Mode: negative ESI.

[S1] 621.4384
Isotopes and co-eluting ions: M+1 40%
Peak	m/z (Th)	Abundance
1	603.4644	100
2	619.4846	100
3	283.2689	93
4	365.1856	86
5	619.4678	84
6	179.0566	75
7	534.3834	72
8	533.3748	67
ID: Best ion formula, uncertain: C36H61O8-. This scan alone may not settle the call. Much of the strong signal is not assigned to this ion. It comes off at 10.9 min.

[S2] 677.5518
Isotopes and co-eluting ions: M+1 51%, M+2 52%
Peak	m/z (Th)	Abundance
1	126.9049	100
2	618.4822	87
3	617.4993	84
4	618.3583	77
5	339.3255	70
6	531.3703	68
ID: Reads as inorganic or metal-containing ion. This scan alone may not settle the call. It comes off at 10.9 min.

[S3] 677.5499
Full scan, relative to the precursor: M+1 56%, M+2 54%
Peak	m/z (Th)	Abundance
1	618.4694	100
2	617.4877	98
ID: Reads as inorganic or metal-containing ion. This scan alone may not settle the call. It comes off at 10.8 min.

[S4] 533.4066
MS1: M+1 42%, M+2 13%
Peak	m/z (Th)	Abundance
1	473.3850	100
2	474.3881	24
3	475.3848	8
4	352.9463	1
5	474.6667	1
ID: Tentative formulas, best first: C29H57O8- (50% of fragment height). Losses from the precursor: C2H4O2 to 473.3850. It comes off at 10.8 min.

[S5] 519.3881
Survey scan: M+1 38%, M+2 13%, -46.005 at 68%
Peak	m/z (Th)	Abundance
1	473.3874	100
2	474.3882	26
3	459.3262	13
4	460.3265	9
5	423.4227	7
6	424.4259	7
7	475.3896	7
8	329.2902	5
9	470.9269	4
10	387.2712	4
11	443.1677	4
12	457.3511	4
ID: Best ion formula, uncertain: C28H55O8-. This scan alone may not settle the call. It comes off at 10.8 min.

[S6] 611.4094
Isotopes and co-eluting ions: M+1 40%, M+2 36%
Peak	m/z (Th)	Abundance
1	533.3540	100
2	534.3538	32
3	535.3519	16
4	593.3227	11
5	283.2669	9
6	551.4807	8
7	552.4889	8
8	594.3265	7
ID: Best ion formula, uncertain: C35H60ClO6-. This ion alone may not settle the call. Much of the strong signal is not assigned to this ion. It comes off at 10.9 min.

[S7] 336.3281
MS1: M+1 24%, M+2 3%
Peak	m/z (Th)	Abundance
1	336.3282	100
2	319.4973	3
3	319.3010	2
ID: Best ion formula, uncertain: C22H42NO-. This ion alone may not settle the call. It comes off at 10.9 min.

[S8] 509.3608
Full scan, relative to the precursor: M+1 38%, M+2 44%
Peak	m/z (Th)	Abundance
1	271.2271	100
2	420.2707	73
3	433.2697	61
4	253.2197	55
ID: Best ion formula, uncertain: C27H54ClO6-. This ion alone may not settle the call. It comes off at 10.7 min.

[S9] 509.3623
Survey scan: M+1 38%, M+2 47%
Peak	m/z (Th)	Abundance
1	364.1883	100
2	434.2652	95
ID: Best ion formula, uncertain: C33H49O4-. This scan alone may not settle the call. Much of the strong signal is not assigned to this ion. It comes off at 10.8 min.

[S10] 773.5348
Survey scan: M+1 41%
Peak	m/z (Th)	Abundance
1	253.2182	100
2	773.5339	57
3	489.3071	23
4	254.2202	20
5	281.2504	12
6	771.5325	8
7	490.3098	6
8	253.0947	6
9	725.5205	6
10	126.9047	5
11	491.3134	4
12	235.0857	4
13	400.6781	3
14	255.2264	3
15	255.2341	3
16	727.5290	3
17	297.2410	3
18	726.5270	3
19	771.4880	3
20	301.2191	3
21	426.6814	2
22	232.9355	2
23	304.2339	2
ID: Likely formula C42H79O10P ([M-H]-, ion C42H78O10P-). It comes off at 10.8 min.
Annotated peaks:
253.2182 = C16H29O2-
773.5339 = C42H78O10P- (precursor)

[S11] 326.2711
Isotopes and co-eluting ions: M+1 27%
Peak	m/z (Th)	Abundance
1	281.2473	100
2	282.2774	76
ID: The ion is C19H36NO3-. This scan alone may not settle the call. It comes off at 10.7 min.

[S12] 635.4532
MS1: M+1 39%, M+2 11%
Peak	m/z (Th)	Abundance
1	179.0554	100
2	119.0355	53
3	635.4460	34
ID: [M+CH3COO]- of C35H60O6; a weak lead is Daucosterol, CCC(CCC(C)C1CCC2C3CC=C4CC(OC5OC(CO)C(O)C(O)C5O)CCC4(C)C3CCC12C)C(C)C or something close to it. Likely class: Steroids and steroid derivatives. It comes off at 10.9 min.
Annotated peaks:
119.0355 = C4H7O4-
179.0554 = C6H11O6-
635.4460 = C37H63O8- (precursor)
Candidates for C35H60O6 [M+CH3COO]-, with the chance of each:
Daucosterol, CCC(CCC(C)C1CCC2C3CC=C4CC(OC5OC(CO)C(O)C(O)C5O)CCC4(C)C3CCC12C)C(C)C: 0.52
CCC(CCC(C)C1CCC2C1CCC1C3(C)CCC(OC4OC(CO)C(O)C(O)C4O)CC3=CCC21C)C(C)C: 0.04
CCC(CCC(C)C1CCC2C3CC=C4CC(OC5OC(CO)C(O)C(O)C5O)CCC4(C)C3CC(C)C12)C(C)C: 0.04
not listed: 0.40

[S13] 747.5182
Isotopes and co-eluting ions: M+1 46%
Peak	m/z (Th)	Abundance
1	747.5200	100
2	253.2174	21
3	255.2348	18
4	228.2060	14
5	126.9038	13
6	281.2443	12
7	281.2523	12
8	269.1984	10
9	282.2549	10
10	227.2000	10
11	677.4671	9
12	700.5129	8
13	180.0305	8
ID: Best ion formula, uncertain: C40H76O10P-. This scan alone may not settle the call. It comes off at 10.8 min.

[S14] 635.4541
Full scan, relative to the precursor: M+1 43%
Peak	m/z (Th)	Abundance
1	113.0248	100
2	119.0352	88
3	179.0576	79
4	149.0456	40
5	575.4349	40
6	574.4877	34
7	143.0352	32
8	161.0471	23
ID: [M+CH3COO]- of C35H60O6; a weak lead is Daucosterol, CCC(CCC(C)C1CCC2C3CC=C4CC(OC5OC(CO)C(O)C(O)C5O)CCC4(C)C3CCC12C)C(C)C or something close to it. It comes off at 10.9 min.
Annotated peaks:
113.0248 = C5H5O3-
119.0352 = C4H7O4-
143.0352 = C6H7O4-
149.0456 = C5H9O5-
Candidates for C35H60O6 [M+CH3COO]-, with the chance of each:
Daucosterol, CCC(CCC(C)C1CCC2C3CC=C4CC(OC5OC(CO)C(O)C(O)C5O)CCC4(C)C3CCC12C)C(C)C: 0.37
CCC(CCC(C)C1CCC2C3CC=C4CC(OC5OC(CO)C(O)C(O)C5O)CCC4(C)C3CC(C)C12)C(C)C: 0.04
CCC(CCC(C)C1CCC2(C)C3CC=C4CC(OC5OC(CO)C(O)C(O)C5O)CCC4C3CCC12C)C(C)C: 0.03
not listed: 0.56

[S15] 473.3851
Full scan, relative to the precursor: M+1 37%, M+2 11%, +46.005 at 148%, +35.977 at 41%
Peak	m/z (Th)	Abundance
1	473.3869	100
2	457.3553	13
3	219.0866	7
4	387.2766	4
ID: The ion is C27H53O6-. This scan alone may not settle the call. It comes off at 10.7 min.
Annotated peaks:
219.0866 = C9H15O6-
387.2766 = C21H39O6- loss of C6H14
457.3553 = C26H49O6- loss of CH4
473.3869 = C27H53O6- (precursor)

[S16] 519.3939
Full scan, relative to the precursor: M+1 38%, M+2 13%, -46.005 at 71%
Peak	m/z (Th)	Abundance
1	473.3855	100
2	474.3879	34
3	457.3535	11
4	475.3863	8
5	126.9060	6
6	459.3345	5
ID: Best ion formula, uncertain: C28H55O8-. It comes off at 11.0 min.
Annotated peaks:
457.3535 = C26H49O6- loss of C2H6O2
459.3345 = C25H47O7- loss of C3H8O
473.3855 = C27H53O6- loss of CH2O2

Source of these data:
Species: Asparagopsis taxiformis
MS platform: Bruker timsTOF
Sampling year: 2023
Material: gametophyte thalli
Time: Winter
Sample: temp: 17; chromatography: Reversed phase; Phenomenex Kinetex C18 (50 x 2.1mm,1.7um); site: Bat galim
Project: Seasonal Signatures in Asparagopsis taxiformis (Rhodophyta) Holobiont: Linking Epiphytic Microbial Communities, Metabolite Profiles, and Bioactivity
